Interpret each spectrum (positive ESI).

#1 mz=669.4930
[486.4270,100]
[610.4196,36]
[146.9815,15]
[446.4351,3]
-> A weak lead: SM 30:1;O2, C35H71N2O6P, [M+Na]+. Elutes at 810 s.
Peak formulas, by exact mass: 610.4196 C32H62NNaO6P+ (loss of C3H9N) | 486.4270 C30H57NNaO2+ | 146.9815 C2H5NaO4P+

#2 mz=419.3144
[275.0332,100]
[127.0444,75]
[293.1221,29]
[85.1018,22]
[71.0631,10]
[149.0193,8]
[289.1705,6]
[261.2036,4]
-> Ion formula C26H43O4+; adduct and structure open. A better scan would help confirm this. Much of the strong signal is not assigned to this ion. Elutes at 801 s.

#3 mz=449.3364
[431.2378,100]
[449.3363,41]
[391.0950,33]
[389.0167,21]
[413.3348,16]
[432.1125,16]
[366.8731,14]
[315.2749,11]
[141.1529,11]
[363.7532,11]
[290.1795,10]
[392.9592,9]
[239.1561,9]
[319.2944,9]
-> Tentative composition C26H45N2O4+. A better scan would help confirm this. Much of the strong signal is not assigned to this ion. Elutes at 768 s.

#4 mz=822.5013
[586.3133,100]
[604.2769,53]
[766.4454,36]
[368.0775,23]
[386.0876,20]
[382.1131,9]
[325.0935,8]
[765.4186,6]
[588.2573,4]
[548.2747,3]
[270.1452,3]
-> Ion C48H69N3NaO7+, likely [M+Na]+ of C48H69N3O7; structure open. A better scan would help confirm this. Elutes at 810 s.
Peak formulas, by exact mass: 325.0935 C19H14N2NaO2+
Structure candidates for C48H69N3O7 [M+Na]+, most likely first: 5% CC(C)(C)c1cc(Cn2c(=O)n(Cc3cc(C(C)(C)C)c(O)c(C(C)(C)C)c3)c(=O)n(Cc3cc(C(C)(C)C)c(O)c(C(C)(C)CO)c3)c2=O)cc(C(C)(C)C)c1O (in silico) | 3% CC(C)(C)c1cc(Cn2c(=O)n(Cc3cc(C(C)(C)C)c(O)c(C(C)(C)C)c3)c(=O)n(C(O)c3cc(C(C)(C)C)c(O)c(C(C)(C)C)c3)c2=O)cc(C(C)(C)C)c1O (in silico) | 3% CC(C)(C)c1cc(Cn2c(=O)n(Cc3cc(C(C)(C)C)c(O)c(C(C)(C)C)c3)c(=O)n(Cc3cc(C(C)(C)C)c(O)c(C(C)(C)C)c3O)c2=O)cc(C(C)(C)C)c1O (in silico) | 89% other

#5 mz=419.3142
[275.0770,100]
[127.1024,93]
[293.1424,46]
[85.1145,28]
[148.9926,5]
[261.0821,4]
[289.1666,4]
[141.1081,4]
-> Tentative composition C26H43O4+. A better scan would help confirm this. Much of the strong signal is not assigned to this ion. Elutes at 778 s.

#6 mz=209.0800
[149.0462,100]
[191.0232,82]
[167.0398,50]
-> Tentative composition C11H13O4+. A better scan would help confirm this. Much of the strong signal is not assigned to this ion. Elutes at 769 s.

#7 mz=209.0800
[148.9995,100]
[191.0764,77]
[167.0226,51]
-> Ion formula C11H13O4+; adduct and structure open. A better scan would help confirm this. Much of the strong signal is not assigned to this ion. Elutes at 792 s.

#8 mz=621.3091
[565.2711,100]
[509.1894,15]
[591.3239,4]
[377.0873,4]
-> Ion formula C33H51O7P2+; adduct and structure open. A better scan would help confirm this. Much of the strong signal is not assigned to this ion. Elutes at 772 s.

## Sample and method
Organism: Homo sapiens
Acquired on: LTQ Velos ETD
Run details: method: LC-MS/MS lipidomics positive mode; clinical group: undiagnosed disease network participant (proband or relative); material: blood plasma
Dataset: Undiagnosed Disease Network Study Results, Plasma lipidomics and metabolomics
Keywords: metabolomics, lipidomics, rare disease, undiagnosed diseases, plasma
